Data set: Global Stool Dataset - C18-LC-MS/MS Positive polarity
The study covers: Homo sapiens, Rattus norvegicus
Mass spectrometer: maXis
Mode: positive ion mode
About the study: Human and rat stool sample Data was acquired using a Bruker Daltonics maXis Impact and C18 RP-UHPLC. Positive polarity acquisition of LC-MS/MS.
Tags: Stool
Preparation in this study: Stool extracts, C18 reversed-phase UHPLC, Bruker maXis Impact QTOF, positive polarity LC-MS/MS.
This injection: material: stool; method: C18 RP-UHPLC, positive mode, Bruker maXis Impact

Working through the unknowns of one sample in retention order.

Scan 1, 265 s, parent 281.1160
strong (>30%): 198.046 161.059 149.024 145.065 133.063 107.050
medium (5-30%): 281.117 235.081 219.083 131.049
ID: Tentative composition C18H17O3+. Estimated probability 0.55.
Annotated peaks: 281.117 C18H17O3+ precursor; 161.059 C10H9O2+; 145.065 C10H9O+; 133.063 C9H9O+; 131.049 C9H7O+; 107.050 C7H7O+

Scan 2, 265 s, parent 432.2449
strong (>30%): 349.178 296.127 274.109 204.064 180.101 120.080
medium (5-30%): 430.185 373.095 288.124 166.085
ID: Fragments with one fitting formula: 120.080 C8H10N+. Possible markers: 120.080 (phenylalanine immonium).

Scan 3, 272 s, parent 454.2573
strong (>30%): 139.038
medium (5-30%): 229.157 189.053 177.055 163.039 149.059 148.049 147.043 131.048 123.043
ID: Tentatively flurandrenolide, CC1(C)OC2CC3C4CC(F)C5=CC(=O)CCC5(C)C4C(O)CC3(C)C2(C(=O)CO)O1 (C24H33FO6, [M+NH4]+). A better scan would help confirm this. Estimated probability 0.52.
Candidates for C24H33FO6 [M+NH4]+, with the chance of each: flurandrenolide, CC1(C)OC2CC3C4CC(F)C5=CC(=O)CCC5(C)C4C(O)CC3(C)C2(C(=O)CO)O1: 52%; other: 48%
Annotated peaks: 189.053 C11H9O3+; 177.055 C7H10FO4+; 131.048 C9H7O+; 123.043 C7H7O2+

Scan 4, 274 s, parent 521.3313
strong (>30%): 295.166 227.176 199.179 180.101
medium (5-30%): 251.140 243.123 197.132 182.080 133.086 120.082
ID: Tentative composition C27H45N4O6+. A better scan would help confirm this. Estimated probability 0.77.
Annotated peaks: 295.166 C15H23N2O4+; 251.140 C13H19N2O3+; 243.123 C13H15N4O+; 199.179 C11H23N2O+; 197.132 C15H17+; 182.080 C9H12NO3+; 180.101 C10H14NO2+

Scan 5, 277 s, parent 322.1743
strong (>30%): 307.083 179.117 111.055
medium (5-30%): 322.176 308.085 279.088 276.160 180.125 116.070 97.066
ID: Fragments with one fitting formula: 116.070 C5H10NO2+, 111.055 C5H7N2O+.

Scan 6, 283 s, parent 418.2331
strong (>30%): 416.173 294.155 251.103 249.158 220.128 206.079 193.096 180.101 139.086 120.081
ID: Fragments with one fitting formula: 139.086 C7H11N2O+, 120.081 C8H10N+. Possible markers: 120.081 (phenylalanine immonium).

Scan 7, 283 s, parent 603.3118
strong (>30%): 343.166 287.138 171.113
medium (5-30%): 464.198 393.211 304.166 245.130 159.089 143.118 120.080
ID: Ion C29H43N6O8+, likely [M+H]+ of C29H42N6O8; structure open. A better scan would help confirm this. Estimated probability 0.92.
Annotated peaks: 464.198 C22H30N3O8+; 393.211 C19H29N4O5+; 343.166 C19H23N2O4+; 287.138 C16H19N2O3+; 245.130 C19H17+; 143.118 C7H15N2O+; 120.080 C8H10N+

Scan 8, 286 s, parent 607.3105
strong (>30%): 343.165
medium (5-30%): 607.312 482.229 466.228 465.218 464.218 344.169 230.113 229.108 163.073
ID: Tentative composition C33H43N4O7+. Estimated probability 0.81.
Annotated peaks: 607.312 C33H43N4O7+ precursor; 466.228 C26H32N3O5+; 465.218 C30H29N2O3+; 229.108 C12H13N4O+

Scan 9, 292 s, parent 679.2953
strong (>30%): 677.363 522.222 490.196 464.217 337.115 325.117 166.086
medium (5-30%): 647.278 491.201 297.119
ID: Tentative composition C35H43N4O10+. Estimated probability 0.56.
Candidates for C35H42N4O10 [M+H]+, with the chance of each: Hv-NCC-1, COC(=O)C1C(=O)c2c([nH]c(Cc3[nH]c(C=O)c(C)c3CCO)c2C)C1c1[nH]c(CC2NC(=O)C(C(O)CO)=C2C)c(C)c1CCC(=O)O: 39%; other: 61%
Annotated peaks: 325.117 C18H17N2O4+; 297.119 C12H17N4O5+; 166.086 C9H12NO2+

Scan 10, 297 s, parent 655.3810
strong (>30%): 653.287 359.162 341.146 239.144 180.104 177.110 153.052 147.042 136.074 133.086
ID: No annotation.

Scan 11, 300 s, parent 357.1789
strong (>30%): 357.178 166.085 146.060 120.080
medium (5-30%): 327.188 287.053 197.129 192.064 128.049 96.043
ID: Fragments with one fitting formula: 128.049 C9H6N+, 120.080 C8H10N+. Possible markers: 120.080 (phenylalanine immonium).

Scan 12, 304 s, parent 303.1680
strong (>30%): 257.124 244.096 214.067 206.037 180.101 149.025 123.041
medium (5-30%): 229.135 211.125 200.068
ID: Tentative composition C17H23N2O3+. A better scan would help confirm this. Some main peaks are unassigned, so the spectrum may be mixed.

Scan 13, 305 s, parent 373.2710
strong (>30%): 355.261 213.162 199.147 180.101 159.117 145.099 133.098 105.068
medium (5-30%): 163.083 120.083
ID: Tentative composition C24H37O3+. Some main peaks are unassigned, so the spectrum may be mixed.

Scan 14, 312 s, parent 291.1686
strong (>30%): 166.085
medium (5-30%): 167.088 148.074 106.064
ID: Tentative composition C16H23N2O3+. Class: Benzene and substituted derivatives. Estimated probability 0.64.
Candidates for C16H22N2O3 [M+H]+, with the chance of each: 3-[N-(cyclohexylcarbamoyl)anilino]propanoic acid, O=C(O)CCN(C(=O)NC1CCCCC1)c1ccccc1: 7%; 3-[N-(cyclopentylmethylcarbamoyl)anilino]propanoic acid, O=C(O)CCN(C(=O)NCC1CCCC1)c1ccccc1: 4%; other: 89%
Annotated peaks: 166.085 C9H12NO2+; 148.074 C9H10NO+; 106.064 C7H8N+

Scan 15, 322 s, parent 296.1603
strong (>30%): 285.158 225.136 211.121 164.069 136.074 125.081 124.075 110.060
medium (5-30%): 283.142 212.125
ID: Unassigned.

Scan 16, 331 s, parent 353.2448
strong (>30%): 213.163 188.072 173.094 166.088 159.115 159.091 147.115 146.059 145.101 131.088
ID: Tentative composition C24H33O2+. This ion alone may not settle the call. Some main peaks are unassigned, so the spectrum may be mixed.

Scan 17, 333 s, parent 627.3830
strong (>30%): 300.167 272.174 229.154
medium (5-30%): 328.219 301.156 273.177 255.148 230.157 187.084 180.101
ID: Ion C33H51N6O6+, likely [M+H]+ of C33H50N6O6; structure open. A better scan would help confirm this. Estimated probability 0.88.
Annotated peaks: 328.219 C11H30N5O6+; 301.156 C22H21O+; 272.174 C16H22N3O+; 255.148 C16H19N2O+; 229.154 C11H21N2O3+; 180.101 C10H14NO2+

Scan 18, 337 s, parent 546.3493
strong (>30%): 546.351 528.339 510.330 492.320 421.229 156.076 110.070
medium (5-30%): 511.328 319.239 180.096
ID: Tentatively His-CA, CC(CCC(=O)NC(Cc1cnc[nH]1)C(=O)O)C1CCC2C3C(O)CC4CC(O)CCC4(C)C3CC(O)C12C or a related isomer (C30H47N3O6, [M+H]+). A better scan would help confirm this. Estimated probability 0.57.
Candidates for C30H47N3O6 [M+H]+, with the chance of each: His-CA, CC(CCC(=O)NC(Cc1cnc[nH]1)C(=O)O)C1CCC2C3C(O)CC4CC(O)CCC4(C)C3CC(O)C12C: 15%; CC(CCC(=O)c1ncc(CC(N)C(=O)O)[nH]1)C1CCC2C3C(O)CC4CC(O)CCC4(C)C3CC(O)C12C: 9%; other: 76%
Annotated peaks: 546.351 C30H48N3O6+ precursor; 528.339 C30H46N3O5+ (H2O lost); 510.330 C30H44N3O4+ (2 H2O lost); 492.320 C30H42N3O3+ (3 H2O lost); 421.229 C22H33N2O6+; 319.239 C24H31+; 180.096 C5H14N3O4+; 156.076 C6H10N3O2+; 110.070 C5H8N3+

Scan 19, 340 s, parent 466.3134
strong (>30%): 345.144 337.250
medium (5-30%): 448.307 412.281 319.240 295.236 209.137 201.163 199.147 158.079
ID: Tentative composition C26H44NO6+.

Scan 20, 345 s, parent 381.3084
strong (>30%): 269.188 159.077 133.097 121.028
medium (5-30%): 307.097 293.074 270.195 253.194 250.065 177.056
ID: Tentative composition C22H41N2O3+. A better scan would help confirm this. Some main peaks are unassigned, so the spectrum may be mixed.

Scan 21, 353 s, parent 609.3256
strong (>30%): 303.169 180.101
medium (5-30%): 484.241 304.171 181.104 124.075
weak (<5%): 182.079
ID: Ion C33H45N4O7+, likely [M+H]+ of C33H44N4O7; structure open. Estimated probability 0.87.
Candidates for C33H44N4O7 [M+H]+, with the chance of each: CCC1=C(C)C(Cc2[nH]c(Cc3[nH]c(CC4NC(=O)C(C)=C4CCO)c(C)c3CCC(=O)O)c(CCC(=O)O)c2C)NC1=O: 30%; CC=C1C(=O)NC(Cc2[nH]c(Cc3[nH]c(=CC4NC(=O)C(C)C4CC)c(=CO)c3CCC(=O)O)c(CCC(=O)O)c2C)C1C: 4%; CCC1C(=O)NC(Cc2[nH]c(Cc3[nH]c(C=C4NC(=O)C(C)C4CC)c(C)c3CCC(=O)O)c(CCC(=O)O)c2C)C1=CO: 4%; other: 62%
Annotated peaks: 484.241 C26H34N3O6+; 303.169 C17H23N2O3+; 180.101 C10H14NO2+; 124.075 C7H10NO+

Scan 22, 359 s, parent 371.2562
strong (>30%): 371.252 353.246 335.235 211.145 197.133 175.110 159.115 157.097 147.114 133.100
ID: Precursor loses H2O to 353.246, 2 H2O to 335.235. Fragments with one fitting formula: 159.115 C12H15+. Formula candidates: C22H36NaO3+ (score 0.13, explains 87%).

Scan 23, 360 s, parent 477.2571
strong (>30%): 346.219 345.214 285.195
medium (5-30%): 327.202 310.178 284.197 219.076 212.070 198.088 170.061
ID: Ion C25H37N2O7+, likely [M+H]+ of C25H36N2O7; structure open. A better scan would help confirm this. Estimated probability 0.74.
Annotated peaks: 345.214 C20H29N2O3+; 327.202 C17H29NO5+•; 310.178 C20H24NO2+; 285.195 C18H25N2O+; 219.076 C11H11N2O3+; 212.070 C13H10NO2+; 198.088 C10H14O4+•

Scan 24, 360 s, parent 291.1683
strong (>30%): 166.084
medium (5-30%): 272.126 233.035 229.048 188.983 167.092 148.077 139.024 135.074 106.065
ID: Tentative composition C16H23N2O3+. A better scan would help confirm this. Some main peaks are unassigned, so the spectrum may be mixed.

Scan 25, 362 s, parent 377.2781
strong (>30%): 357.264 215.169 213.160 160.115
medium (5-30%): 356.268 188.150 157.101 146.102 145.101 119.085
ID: Tentative composition C22H37N2O3+. A better scan would help confirm this.

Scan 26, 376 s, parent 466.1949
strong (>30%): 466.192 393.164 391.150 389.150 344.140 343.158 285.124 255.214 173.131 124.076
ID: Tentative composition C25H28N3O6+. A better scan would help confirm this. Estimated probability 0.75.
Candidates for C25H27N3O6 [M+H]+, with the chance of each: Uroerythrin, C=CC1=C(C)C(=O)N=C1C=c1[nH]c(=Cc2[nH]c(O)c(C)c2CCC(=O)O)c(CCC(=O)O)c1C: 15%; C=CC1=C(C)C(C=c2[nH]c(=Cc3[nH]c(O)c(C)c3CCC(=O)O)c(CCC(=O)O)c2C)=NC1=O: 5%; C=CC1=C(C)C(=O)NC1=Cc1[nH]c(C=C2NC(=O)C(C)=C2CCC(=O)O)c(CCC(=O)O)c1C: 4%; C=CC1=C(C)C(=Cc2[nH]c(C=C3NC(=O)C(C)=C3CCC(=O)O)c(CCC(=O)O)c2C)NC1=O: 4%; other: 72%
Annotated peaks: 466.192 C25H28N3O6+ precursor; 393.164 C22H23N3O4+•; 391.150 C24H23O5+ (CH5N3O lost); 389.150 C23H21N2O4+ (C2H7NO2 lost); 173.131 C13H17+; 124.076 C7H10NO+

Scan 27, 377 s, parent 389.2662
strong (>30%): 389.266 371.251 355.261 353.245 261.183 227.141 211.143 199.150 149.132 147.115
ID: Tentative composition C24H37O4+.

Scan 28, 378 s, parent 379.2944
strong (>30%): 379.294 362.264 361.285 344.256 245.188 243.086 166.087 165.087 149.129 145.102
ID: Tentative composition C22H39N2O3+. A better scan would help confirm this.

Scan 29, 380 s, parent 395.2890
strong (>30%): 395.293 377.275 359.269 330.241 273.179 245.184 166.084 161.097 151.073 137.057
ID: Precursor loses 2 H2O to 359.269.

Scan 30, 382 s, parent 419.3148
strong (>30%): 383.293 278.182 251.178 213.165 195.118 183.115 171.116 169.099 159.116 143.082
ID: Tentative composition C26H43O4+.

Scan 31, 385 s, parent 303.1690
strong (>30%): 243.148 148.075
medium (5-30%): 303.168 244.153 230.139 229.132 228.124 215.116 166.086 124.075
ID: Tentatively CCC1=C(C)C(=O)NC1=Cc1[nH]c(C)c(CCC(=O)O)c1C or a related isomer (C17H22N2O3, [M+H]+). Estimated probability 0.51.
Candidates for C17H22N2O3 [M+H]+, with the chance of each: CCC1=C(C)C(=O)NC1=Cc1[nH]c(C)c(CCC(=O)O)c1C: 10%; CCC1=C(CC)C(=Cc2[nH]cc(CCC(=O)O)c2C)NC1=O: 4%; CCC1=C(C)C(=O)NC1=Cc1cc(C)c(CCCC(=O)O)[nH]1: 3%; other: 83%
Annotated peaks: 303.168 C17H23N2O3+ precursor; 243.148 C15H19N2O+ (C2H4O2 lost); 230.139 C14H18N2O+•; 229.132 C14H17N2O+ (C3H6O2 lost); 228.124 C14H16N2O+•; 215.116 C13H15N2O+ (C4H8O2 lost); 166.086 C9H12NO2+; 148.075 C9H10NO+; 124.075 C7H10NO+

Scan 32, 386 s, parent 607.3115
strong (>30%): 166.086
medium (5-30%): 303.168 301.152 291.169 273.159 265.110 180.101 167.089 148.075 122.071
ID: Tentative composition C33H43N4O7+. Class: Tetrapyrroles and derivatives. Estimated probability 0.88.
Annotated peaks: 303.168 C17H23N2O3+; 301.152 C17H21N2O3+; 291.169 C16H23N2O3+; 273.159 C16H21N2O2+; 265.110 C17H15NO2+•; 180.101 C10H14NO2+; 166.086 C9H12NO2+; 148.075 C9H10NO+; 122.071 C6H8N3+

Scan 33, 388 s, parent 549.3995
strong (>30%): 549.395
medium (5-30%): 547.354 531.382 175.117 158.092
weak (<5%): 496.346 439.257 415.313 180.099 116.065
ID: Tentative composition C30H53N4O5+. A better scan would help confirm this.

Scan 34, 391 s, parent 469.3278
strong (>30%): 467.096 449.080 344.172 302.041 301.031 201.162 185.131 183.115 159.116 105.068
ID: Tentative composition C30H45O4+. A better scan would help confirm this. Some main peaks are unassigned, so the spectrum may be mixed.
